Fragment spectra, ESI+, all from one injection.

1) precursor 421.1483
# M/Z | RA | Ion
187.1118 | 7 | C13H15O+
211.1123 | 9 | C15H15O+
223.1124 | 7 | C16H15O+
225.0916 | 7 | C15H13O2+
227.1066 | 9 | C15H15O2+
239.1073 | 7 | C16H15O2+
241.1229 | 8 | C16H17O2+
251.1081 | 8 | 
253.1224 | 8 | C17H17O2+
255.1015 | 12 | C16H15O3+
269.1172 | 12 | C17H17O3+
279.1381 | 8 | 
283.1010 | 8 | 
283.1278 | 8 | 
287.1284 | 8 | C17H19O4+
297.1124 | 11 | C18H17O4+
297.1489 | 9 | 
311.1279 | 8 | 
315.1241 | 12 | 
325.1078 | 9 | C19H17O5+ (H9NaO4 lost)
325.1442 | 8 | 
329.1384 | 8 | C19H21O5+ (H5NaO4 lost)
343.1184 | 14 | C19H19O6+ (H7NaO3 lost)
343.1557 | 8 | 
357.1322 | 11 | 
357.1744 | 8 | 
361.1279 | 9 | C19H21O7+ (H5NaO2 lost)
371.1118 | 7 | 
375.1421 | 10 | C18H24NaO7+ (CH2O2 lost)
385.1227 | 7 | 
385.1685 | 8 | 
389.1216 | 12 | C18H22NaO8+ (CH4O lost)
389.1738 | 10 | 
403.1320 | 16 | 
403.1872 | 13 | 
421.1482 | 100 | C19H26NaO9+ (precursor)
Assignment: Ion formula probably C19H26NaO9+. Another ion of the same compound would help confirm this. Elutes at 5.3 min.

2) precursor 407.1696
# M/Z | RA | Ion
157.1014 | 20 | C12H13+
173.0960 | 19 | C12H13O+
199.1116 | 21 | C14H15O+
211.1120 | 22 | C15H15O+
213.0916 | 21 | C14H13O2+
213.1275 | 19 | C15H17O+
227.1065 | 23 | C15H15O2+
229.1218 | 18 | C15H17O2+
241.0858 | 22 | C15H13O3+
241.1224 | 32 | C16H17O2+
243.1011 | 20 | C15H15O3+
255.1013 | 28 | C16H15O3+
255.1382 | 24 | C17H19O2+
269.1177 | 32 | C17H17O3+
283.0970 | 25 | 
283.1331 | 39 | C18H19O3+
287.1296 | 21 | 
297.1125 | 25 | C18H17O4+
297.1488 | 23 | C19H21O3+
301.1078 | 19 | C17H17O5+
301.1438 | 30 | C18H21O4+
311.1278 | 29 | C19H19O4+ (C2H8O4 lost)
315.1243 | 25 | 
329.1023 | 22 | C18H17O6+ (C3H10O2 lost)
329.1400 | 36 | 
343.1191 | 24 | 
343.1548 | 36 | C20H23O5+ (CH2O2 + H2O lost)
357.1346 | 22 | 
361.1280 | 22 | C19H21O7+ (C2H6O lost)
361.1656 | 22 | C20H25O6+ (CH2O2 lost)
371.1488 | 29 | C21H23O6+ (2 H2O lost)
375.1066 | 21 | 
375.1515 | 33 | 
389.1214 | 26 | 
389.1625 | 57 | 
407.1732 | 100 | C21H27O8+ (precursor)
Assignment: C21H27O8+; most likely C21H26O8 as [M+H]+. No structure assigned. Elutes at 5.4 min.

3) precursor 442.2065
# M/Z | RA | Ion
195.0647 | 33 | C10H11O4+
227.1070 | 35 | C15H15O2+
241.1230 | 34 | C16H17O2+
243.1018 | 31 | C15H15O3+
255.1024 | 35 | 
257.1176 | 34 | 
269.1173 | 33 | 
273.1122 | 45 | 
283.0966 | 33 | 
283.1291 | 37 | 
287.0919 | 32 | 
287.1278 | 37 | 
301.1067 | 55 | 
301.1434 | 45 | C18H21O4+
311.1275 | 33 | C19H19O4+
315.1224 | 42 | C18H19O5+
319.1177 | 47 | 
329.1017 | 49 | C18H17O6+
329.1385 | 57 | C19H21O5+
333.1336 | 44 | C18H21O6+
343.1529 | 39 | C20H23O5+ (CH9NO4 lost)
347.1124 | 76 | C18H19O7+ (C3H13NO2 lost)
347.1495 | 44 | C19H23O6+ (C2H9NO3 lost)
357.1334 | 39 | C20H21O6+ (CH11NO3 lost)
361.1279 | 57 | C19H21O7+ (C2H11NO2 lost)
361.1654 | 52 | C20H25O6+ (CH7NO3 lost)
365.1201 | 40 | 
375.1066 | 54 | 
375.1450 | 47 | C20H23O7+ (CH9NO2 lost)
379.1346 | 60 | 
389.1139 | 45 | 
389.1640 | 63 | 
393.1120 | 58 | 
407.1329 | 100 | 
407.1711 | 90 | C21H27O8+ (H2O + NH3 lost)
425.1349 | 60 | 
Assignment: C21H32NO9+; most likely C21H28O9 as [M+NH4]+. No structure assigned. A better scan would help confirm this. Elutes at 5.4 min.

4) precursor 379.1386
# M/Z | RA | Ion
157.1012 | 16 | C12H13+
159.0800 | 11 | C11H11O+
171.1166 | 14 | C13H15+
173.0959 | 13 | C12H13O+
185.0958 | 13 | C13H13O+
199.1116 | 15 | C14H15O+
211.1116 | 13 | C15H15O+
213.0912 | 19 | C14H13O2+
213.1269 | 12 | C15H17O+
215.1066 | 12 | C14H15O2+
227.1069 | 21 | C15H15O2+
229.1223 | 13 | C15H17O2+
241.0856 | 12 | C15H13O3+
241.1226 | 21 | C16H17O2+
245.1166 | 15 | C15H17O3+
255.1019 | 17 | C16H15O3+
255.1380 | 16 | C17H19O2+
269.1177 | 13 | C17H17O3+
273.1125 | 20 | C16H17O4+
273.1488 | 12 | C17H21O3+
283.1330 | 15 | C18H19O3+ (CH4O5 lost)
287.1286 | 18 | C17H19O4+ (C2H4O4 lost)
297.1487 | 12 | 
301.1078 | 21 | C17H17O5+ (C2H6O3 lost)
301.1448 | 18 | 
315.1232 | 19 | C18H19O5+ (CH2O2 + H2O lost)
315.1591 | 23 | 
319.1187 | 13 | C17H19O6+ (C2H4O2 lost)
333.1340 | 18 | C18H21O6+ (CH2O2 lost)
333.1711 | 14 | 
343.1551 | 17 | 
347.1148 | 15 | 
347.1571 | 13 | 
361.1284 | 23 | C19H21O7+ (H2O lost)
361.1676 | 25 | 
379.1378 | 100 | C19H23O8+ (precursor)
Assignment: Ion formula probably C19H23O8+. Elutes at 5.4 min.

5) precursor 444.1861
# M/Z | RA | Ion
201.0906 | 25 | C13H13O2+
215.1066 | 36 | C14H15O2+
227.1067 | 24 | C15H15O2+
229.0864 | 24 | C14H13O3+
243.1020 | 36 | C15H15O3+
245.1170 | 26 | C15H17O3+
247.0965 | 23 | C14H15O4+
257.1175 | 39 | 
261.1124 | 31 | C15H17O4+
271.0965 | 36 | 
275.0954 | 24 | 
275.1240 | 25 | 
285.1120 | 35 | C17H17O4+
287.1277 | 23 | C17H19O4+
289.1071 | 41 | 
289.1428 | 25 | C17H21O4+
299.1279 | 25 | C18H19O4+
303.1227 | 54 | C17H19O5+
313.1074 | 28 | C18H17O5+
317.1018 | 38 | C17H17O6+
317.1385 | 28 | C18H21O5+
321.1334 | 32 | C17H21O6+
331.1176 | 63 | C18H19O6+
335.1119 | 26 | C17H19O7+
345.1334 | 34 | C19H21O6+ (CH9NO4 lost)
349.1280 | 78 | C18H21O7+ (C2H9NO3 lost)
359.1119 | 35 | C19H19O7+ (CH11NO3 lost)
363.1441 | 59 | C19H23O7+ (CH7NO3 lost)
367.1389 | 29 | C18H23O8+ (C2H7NO2 lost)
377.1234 | 67 | C19H21O8+ (CH9NO2 lost)
381.1550 | 51 | C19H25O8+ (CH5NO2 lost)
391.1347 | 58 | 
391.1770 | 25 | 
395.1329 | 53 | C19H23O9+ (CH7NO lost)
409.1477 | 100 | 
427.1607 | 36 | C20H27O10+ (NH3 lost)
Assignment: C20H30NO10+; most likely C20H26O10 as [M+NH4]+. No structure assigned. Elutes at 5.4 min.

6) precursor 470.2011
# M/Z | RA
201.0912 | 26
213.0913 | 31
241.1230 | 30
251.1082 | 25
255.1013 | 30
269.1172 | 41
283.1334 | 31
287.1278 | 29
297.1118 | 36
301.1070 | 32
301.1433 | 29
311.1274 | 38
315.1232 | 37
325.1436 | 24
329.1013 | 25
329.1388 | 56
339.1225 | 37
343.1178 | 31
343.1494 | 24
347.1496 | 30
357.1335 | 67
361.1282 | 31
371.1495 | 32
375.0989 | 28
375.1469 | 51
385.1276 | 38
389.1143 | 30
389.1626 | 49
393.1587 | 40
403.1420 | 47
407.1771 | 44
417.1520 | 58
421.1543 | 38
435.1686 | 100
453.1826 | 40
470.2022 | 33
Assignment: The ion is C22H32NO10+. A better scan would help confirm this. Elutes at 5.4 min.

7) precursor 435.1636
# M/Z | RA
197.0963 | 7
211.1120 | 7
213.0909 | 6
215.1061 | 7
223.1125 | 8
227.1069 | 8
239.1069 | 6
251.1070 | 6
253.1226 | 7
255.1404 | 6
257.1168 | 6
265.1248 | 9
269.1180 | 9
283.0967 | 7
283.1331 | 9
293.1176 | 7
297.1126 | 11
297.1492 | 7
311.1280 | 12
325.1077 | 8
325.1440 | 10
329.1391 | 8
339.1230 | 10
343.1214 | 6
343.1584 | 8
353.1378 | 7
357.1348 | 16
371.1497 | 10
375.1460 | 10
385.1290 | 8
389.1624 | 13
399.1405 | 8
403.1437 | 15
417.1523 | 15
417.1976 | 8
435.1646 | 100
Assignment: Likely metal adduct ion. Elutes at 5.4 min.

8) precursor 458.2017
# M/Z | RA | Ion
201.0910 | 34 | C13H13O2+
215.1068 | 38 | C14H15O2+
229.1222 | 31 | C15H17O2+
243.1021 | 40 | C15H15O3+
257.1167 | 39 | 
259.0971 | 32 | 
261.1126 | 31 | C15H17O4+
271.0967 | 46 | 
271.1314 | 34 | 
285.1119 | 52 | 
289.1075 | 35 | 
299.1277 | 60 | C18H19O4+
303.1228 | 47 | 
313.1072 | 43 | C18H17O5+
317.1022 | 40 | 
317.1385 | 54 | C18H21O5+
327.1225 | 40 | C19H19O5+
331.1176 | 56 | C18H19O6+
335.1125 | 40 | 
345.0954 | 30 | 
345.1332 | 80 | C19H21O6+
349.1283 | 41 | C18H21O7+
359.1496 | 41 | C20H23O6+ (CH9NO4 lost)
363.1064 | 51 | C18H19O8+ (C3H13NO2 lost)
363.1445 | 86 | C19H23O7+ (C2H9NO3 lost)
373.1282 | 51 | C20H21O7+ (CH11NO3 lost)
377.1214 | 39 | 
377.1598 | 67 | C20H25O7+ (CH7NO3 lost)
381.1607 | 30 | 
391.1414 | 71 | 
395.1251 | 32 | 
395.1775 | 41 | 
405.1540 | 71 | C21H25O8+ (2 H2O + NH3 lost)
409.1558 | 48 | 
423.1694 | 100 | 
441.1831 | 46 | 
Assignment: The ion is C21H32NO10+. Elutes at 5.5 min.

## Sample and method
Source given for the study: environmental samples
Mass spectrometer: Q Exactive
Study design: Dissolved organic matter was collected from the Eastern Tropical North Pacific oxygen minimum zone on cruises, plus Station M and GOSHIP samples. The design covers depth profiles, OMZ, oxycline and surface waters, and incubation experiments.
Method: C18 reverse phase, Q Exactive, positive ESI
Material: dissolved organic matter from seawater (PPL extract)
Extract: solid phase extraction (PPL), methanol
Project: Lab ETNP 2017 and 2018
Keywords: DOM, marine metabolomes
Repository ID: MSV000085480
